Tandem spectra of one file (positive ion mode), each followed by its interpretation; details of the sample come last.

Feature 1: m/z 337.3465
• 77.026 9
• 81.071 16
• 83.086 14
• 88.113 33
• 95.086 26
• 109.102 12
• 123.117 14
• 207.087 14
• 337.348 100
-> Best ion formula, uncertain: C23H45O+. The call may need more than this one scan. (p = 0.55). Elutes at 6.0 min. Energy setting: 25.
Assigned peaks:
337.348 precursor
123.117 C9H15+
109.102 C8H13+
95.086 C7H11+
83.086 C6H11+
81.071 C6H9+

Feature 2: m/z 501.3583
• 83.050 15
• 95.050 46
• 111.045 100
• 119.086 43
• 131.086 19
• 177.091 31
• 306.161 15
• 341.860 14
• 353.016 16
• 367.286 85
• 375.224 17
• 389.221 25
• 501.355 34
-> Best ion formula, uncertain: C31H49O5+. (p = 0.50). Elutes at 6.0 min. Energy setting: 25.
Assigned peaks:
501.355 precursor
367.286 C22H39O4+ (loss of C9H10O)
177.091 C11H13O2+
131.086 C10H11+
119.086 C9H11+
111.045 C6H7O2+
95.050 C6H7O+
83.050 C5H7O+

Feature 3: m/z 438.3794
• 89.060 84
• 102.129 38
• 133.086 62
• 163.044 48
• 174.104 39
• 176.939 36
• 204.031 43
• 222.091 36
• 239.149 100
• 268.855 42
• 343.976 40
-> Ion formula C23H52NO6+; adduct and structure open. Likely class: Organooxygen compounds. This scan alone may not settle the call. (p = 0.94). Elutes at 6.1 min. Energy setting: 25.
Assigned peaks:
239.149 C10H23O6+ (loss of C13H29N)

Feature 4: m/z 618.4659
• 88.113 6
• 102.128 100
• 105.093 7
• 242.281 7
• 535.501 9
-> Small ions: 102.128 C6H16N+, 88.113 C5H14N+. Elutes at 6.2 min. Energy setting: 25.

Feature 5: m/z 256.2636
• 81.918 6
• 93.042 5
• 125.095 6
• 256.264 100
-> Best ion formula, uncertain: C16H34NO+. Elutes at 6.2 min. Energy setting: 25.

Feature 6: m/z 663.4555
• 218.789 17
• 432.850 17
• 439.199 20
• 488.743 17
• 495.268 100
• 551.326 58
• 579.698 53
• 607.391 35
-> Ion formula C42H64O4P+; adduct and structure open. This scan alone may not settle the call. Elutes at 6.3 min. Energy setting: 25.

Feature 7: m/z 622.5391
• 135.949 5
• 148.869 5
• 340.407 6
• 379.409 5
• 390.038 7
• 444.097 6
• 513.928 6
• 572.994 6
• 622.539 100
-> Best ion formula, uncertain: C36H73NNaO5+. Another ion of the same compound would help confirm this. Elutes at 6.4 min. Energy setting: 25.

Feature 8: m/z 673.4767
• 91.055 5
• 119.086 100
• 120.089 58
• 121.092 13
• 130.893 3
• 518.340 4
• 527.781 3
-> Small ions: 119.086 C9H11+, 91.055 C7H7+. Elutes at 6.5 min. Energy setting: 25.

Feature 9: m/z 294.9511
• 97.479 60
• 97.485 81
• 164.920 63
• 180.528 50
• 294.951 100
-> Reads as inorganic or metal-containing ion. This scan alone may not settle the call. (p = 0.78) The spectrum may be mixed. Elutes at 6.5 min. Energy setting: 25.

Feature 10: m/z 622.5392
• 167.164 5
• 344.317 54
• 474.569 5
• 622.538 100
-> Best ion formula, uncertain: C36H73NNaO5+. Another ion of the same compound would help confirm this. (p = 0.72). Elutes at 6.8 min. Energy setting: 25.
Assigned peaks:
622.538 precursor
344.317 C20H42NO3+

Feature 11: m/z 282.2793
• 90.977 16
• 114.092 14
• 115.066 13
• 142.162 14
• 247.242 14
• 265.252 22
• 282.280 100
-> Best ion formula, uncertain: C18H36NO+. Elutes at 6.8 min. Energy setting: 25.

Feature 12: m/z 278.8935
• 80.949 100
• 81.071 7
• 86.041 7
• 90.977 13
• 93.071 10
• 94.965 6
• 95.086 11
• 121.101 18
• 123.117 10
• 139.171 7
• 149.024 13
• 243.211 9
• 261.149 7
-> Not annotated. The spectrum may be mixed. Elutes at 6.8 min. Energy setting: 25.

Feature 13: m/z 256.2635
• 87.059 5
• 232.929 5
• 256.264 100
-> Best ion formula, uncertain: C16H34NO+. Another ion of the same compound would help confirm this. Elutes at 6.9 min. Energy setting: 25.

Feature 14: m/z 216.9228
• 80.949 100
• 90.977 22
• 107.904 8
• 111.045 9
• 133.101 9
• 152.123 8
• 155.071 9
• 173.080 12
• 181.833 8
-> Reads as salt cluster ion (C2H2O4ClNa4+). (p = 0.97). Elutes at 6.9 min. Energy setting: 25.

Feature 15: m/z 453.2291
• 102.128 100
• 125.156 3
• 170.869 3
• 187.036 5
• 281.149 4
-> Small ions: 102.128 C6H16N+. Elutes at 6.9 min. Energy setting: 25.

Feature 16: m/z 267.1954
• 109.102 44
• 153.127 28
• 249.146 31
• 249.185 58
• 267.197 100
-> Best ion formula, uncertain: C16H27O3+. (p = 0.83). Elutes at 7.0 min. Energy setting: 25.
Assigned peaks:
267.197 precursor
249.185 C16H25O2+ (loss of H2O)
109.102 C8H13+ (loss of C8H14O3)

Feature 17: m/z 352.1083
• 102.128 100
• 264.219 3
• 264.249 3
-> Small ions: 102.128 C6H16N+. Ranked ion formulas (unconfirmed): C9H22NO13+ 0.32. Elutes at 7.1 min. Energy setting: 25.

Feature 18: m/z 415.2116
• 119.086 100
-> Best ion formula, uncertain: C24H31O6+. (p = 0.86). Elutes at 7.1 min. Energy setting: 25.
Assigned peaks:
119.086 C9H11+
Chance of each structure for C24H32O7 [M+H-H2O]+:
Schizandrin, COc1cc2c(c(OC)c1OC)-c1c(cc(OC)c(OC)c1OC)CC(C)(O)C(C)C2: 30%
none of these: 70%

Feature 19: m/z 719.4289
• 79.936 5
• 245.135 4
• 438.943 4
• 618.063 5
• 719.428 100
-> Best ion formula, uncertain: C42H64KO7+. Another ion of the same compound would help confirm this. Elutes at 7.3 min. Energy setting: 25.

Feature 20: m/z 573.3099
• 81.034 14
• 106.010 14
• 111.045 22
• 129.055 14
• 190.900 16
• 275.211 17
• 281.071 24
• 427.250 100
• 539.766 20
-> Small ions: 129.055 C6H9O3+, 111.045 C6H7O2+, 81.034 C5H5O+. Elutes at 7.4 min. Energy setting: 25.

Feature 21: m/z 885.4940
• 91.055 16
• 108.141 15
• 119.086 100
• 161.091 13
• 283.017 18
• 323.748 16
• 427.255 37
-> Small ions: 119.086 C9H11+, 91.055 C7H7+. Commonly read as 91.055 (benzyl or tropylium), though other structures fit. Elutes at 7.4 min. Energy setting: 25.

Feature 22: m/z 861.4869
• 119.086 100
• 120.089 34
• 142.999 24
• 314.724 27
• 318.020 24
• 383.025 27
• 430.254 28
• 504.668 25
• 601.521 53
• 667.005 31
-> Small ions: 142.999 C5H3O5+, 119.086 C9H11+. Elutes at 7.4 min. Energy setting: 25.

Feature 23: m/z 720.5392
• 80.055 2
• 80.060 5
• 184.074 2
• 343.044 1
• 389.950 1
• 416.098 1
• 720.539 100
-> Ranked ion formulas (unconfirmed): C40H75NNaO8+ 0.36. Elutes at 7.5 min. Energy setting: 25.

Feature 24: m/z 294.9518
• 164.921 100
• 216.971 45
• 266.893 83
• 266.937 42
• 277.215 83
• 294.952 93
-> Reads as inorganic or metal-containing ion. (p = 0.65) The spectrum may be mixed. Elutes at 7.5 min. Energy setting: 25.

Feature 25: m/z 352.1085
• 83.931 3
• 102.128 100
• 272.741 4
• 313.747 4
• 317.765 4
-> Small ions: 102.128 C6H16N+. Ranked ion formulas (unconfirmed): C9H22NO13+ 0.36. Elutes at 7.5 min. Energy setting: 25.

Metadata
Species: Homo sapiens
Acquired on: Thermo Q Exactive Orbitrap
Sample metadata: a blank or control run
Genotype: control shRNA (shNC)
Material: renal cancer cells
Method: positive ion mode
Medium: DMEM with 10% fetal bovine serum
Strain: RCC4
Extract: methanol-chloroform lipid extraction
Project: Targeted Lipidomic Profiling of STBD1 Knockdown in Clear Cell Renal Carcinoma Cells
